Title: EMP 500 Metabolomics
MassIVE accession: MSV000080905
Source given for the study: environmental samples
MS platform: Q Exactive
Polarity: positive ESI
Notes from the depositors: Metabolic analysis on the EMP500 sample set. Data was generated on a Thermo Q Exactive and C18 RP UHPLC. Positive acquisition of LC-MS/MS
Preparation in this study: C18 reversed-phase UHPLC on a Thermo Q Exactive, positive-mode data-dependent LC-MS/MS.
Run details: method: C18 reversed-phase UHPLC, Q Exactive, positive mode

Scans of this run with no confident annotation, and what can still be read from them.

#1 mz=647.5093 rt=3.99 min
(67.055,12) <C5H7+>
(81.070,31) <C6H9+>
(95.086,33) <C7H11+>
(109.101,27) <C8H13+>
(121.101,16) <C9H13+>
(123.117,14) <C9H15+>
(135.117,10) <C10H15+>
(261.222,26) <C18H29O+>
(279.231,100) <C18H31O2+>
(297.242,48) <C18H33O3+>
ID: Tentative composition C36H71O9+. This ion alone may not settle the call.

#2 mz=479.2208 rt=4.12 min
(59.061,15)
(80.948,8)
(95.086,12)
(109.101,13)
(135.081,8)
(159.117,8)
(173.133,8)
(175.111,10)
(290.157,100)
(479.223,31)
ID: By mass alone: 173.133 C13H17+, 159.117 C12H15+, 135.081 C9H11O+, 109.101 C8H13+, 95.086 C7H11+, 59.061 C2H7N2+.

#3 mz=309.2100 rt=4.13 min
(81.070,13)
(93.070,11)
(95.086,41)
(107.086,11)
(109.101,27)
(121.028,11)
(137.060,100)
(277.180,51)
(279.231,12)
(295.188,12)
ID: By mass alone: 109.101 C8H13+, 107.086 C8H11+, 95.086 C7H11+, 93.070 C7H9+, 81.070 C6H9+.

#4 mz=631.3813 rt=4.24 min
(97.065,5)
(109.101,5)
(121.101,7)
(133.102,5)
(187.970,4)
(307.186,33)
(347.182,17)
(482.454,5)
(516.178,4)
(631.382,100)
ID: By mass alone: 133.102 C10H13+, 121.101 C9H13+, 109.101 C8H13+, 97.065 C6H9O+. Formula candidates: C31H55N2O11+ (67% of fragment height).

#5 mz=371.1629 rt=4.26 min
(73.029,6) <C3H5O2+>
(81.070,10) <C6H9+>
(89.060,18)
(95.085,18) <C7H11+>
(109.101,6) <C8H13+>
(121.101,14) <C9H13+>
(123.117,7) <C9H15+>
(135.117,6) <C10H15+>
(307.227,14)
(371.163,100) <C20H28KO4+ precursor>
ID: Tentative composition C20H28KO4+. This ion alone may not settle the call.

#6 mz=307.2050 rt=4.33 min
(57.070,22) <C4H9+>
(81.070,61) <C6H9+>
(95.086,55) <C7H11+>
(98.984,45)
(107.085,42) <C8H11+>
(109.101,52) <C8H13+ (C14H14O lost)>
(119.086,47) <C9H11+ (C13H16O lost)>
(121.101,52) <C9H13+ (C13H14O lost)>
(233.153,87)
(307.205,100) <C22H27O+ precursor>
ID: Tentative composition C22H27O+. This scan alone may not settle the call.

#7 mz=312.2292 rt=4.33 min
(57.070,7) <C4H9+>
(69.070,7) <C5H9+>
(81.070,12) <C6H9+>
(95.086,21) <C7H11+>
(98.984,100) <H4O4P+>
(107.086,7) <C8H11+>
(133.101,12) <C10H13+ (C4H22NO4P lost)>
(155.047,29) <C4H12O4P+ (C10H23N lost)>
(211.110,18) <C8H20O4P+ (C6H15N lost)>
(267.172,14) <C12H28O4P+ (C2H7N lost)>
ID: Likely formula C14H31O4P ([M+NH4]+, ion C14H35NO4P+). Likely class: Organic phosphoric acids and derivatives.

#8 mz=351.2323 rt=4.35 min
(81.070,38) <C6H9+>
(95.086,61) <C7H11+>
(109.102,37) <C8H13+>
(111.080,41) <C7H11O+>
(121.101,50) <C9H13+>
(223.149,36) <C17H19+ (C7H12O2 lost)>
(260.157,35) <C20H20+•>
(275.180,100) <C21H23+ (C3H8O2 lost)>
(291.209,39)
(333.220,65)
ID: Tentative composition C24H31O2+.

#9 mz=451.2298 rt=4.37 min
(81.070,9) <C6H9+>
(95.086,24) <C7H11+>
(107.086,11) <C8H11+>
(109.101,11) <C8H13+>
(121.101,9) <C9H13+>
(123.117,26) <C9H15+>
(133.101,8) <C10H13+>
(147.117,9) <C11H15+>
(318.206,8)
(451.230,100) <C22H36NaO8+ precursor>
ID: [M+Na]+ of C22H36O8; best candidate, uncertain: CC1(C)COC(=O)CCCCC(=O)OCC(C)(C)COC(=O)CCCCC(=O)OC1. This ion alone may not settle the call.

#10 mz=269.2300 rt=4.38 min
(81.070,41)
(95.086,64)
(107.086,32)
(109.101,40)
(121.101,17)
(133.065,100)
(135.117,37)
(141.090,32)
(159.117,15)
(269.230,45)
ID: By mass alone: 109.101 C8H13+, 95.086 C7H11+, 81.070 C6H9+.

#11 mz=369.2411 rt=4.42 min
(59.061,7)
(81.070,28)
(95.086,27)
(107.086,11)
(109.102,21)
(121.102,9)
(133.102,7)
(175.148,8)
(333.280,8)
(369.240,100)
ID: By mass alone: 133.102 C10H13+, 121.102 C9H13+, 109.102 C8H13+, 107.086 C8H11+, 95.086 C7H11+, 81.070 C6H9+, 59.061 C2H7N2+. Formula candidates: C24H33O3+ (87% of fragment height); C22H34NaO3+ (87% of fragment height).

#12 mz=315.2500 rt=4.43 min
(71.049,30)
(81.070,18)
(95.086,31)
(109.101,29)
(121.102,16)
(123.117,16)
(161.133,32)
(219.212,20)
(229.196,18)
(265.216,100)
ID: By mass alone: 109.101 C8H13+, 95.086 C7H11+, 81.070 C6H9+, 71.049 C4H7O+.

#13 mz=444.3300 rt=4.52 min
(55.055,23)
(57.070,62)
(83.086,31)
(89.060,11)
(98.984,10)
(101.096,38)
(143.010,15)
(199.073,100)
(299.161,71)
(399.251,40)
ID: Likely formula C24H42O6 ([M+NH4]+, ion C24H46NO6+). Much of the strong signal is not assigned to this ion.

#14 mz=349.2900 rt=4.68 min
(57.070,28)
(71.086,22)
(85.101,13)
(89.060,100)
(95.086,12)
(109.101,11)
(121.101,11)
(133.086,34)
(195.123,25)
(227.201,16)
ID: By mass alone: 133.086 C6H13O3+, 121.101 C9H13+, 109.101 C8H13+, 95.086 C7H11+, 89.060 C4H9O2+, 85.101 C6H13+, 71.086 C5H11+, 57.070 C4H9+.

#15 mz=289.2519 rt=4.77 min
(69.070,37) <C5H9+>
(81.070,100) <C6H9+>
(95.086,87) <C7H11+ (C13H22O lost)>
(107.086,57) <C8H11+ (C12H22O lost)>
(109.101,56) <C8H13+ (C12H20O lost)>
(119.085,35) <C9H11+ (C11H22O lost)>
(121.101,78) <C9H13+ (C11H20O lost)>
(135.117,63) <C10H15+ (C10H18O lost)>
(271.242,62) <C20H31+ (H2O lost)>
(289.252,88) <C20H33O+ precursor>
ID: Likely formula C20H34O2 ([M+H-H2O]+, ion C20H33O+). Likely class: Fatty Acyls.
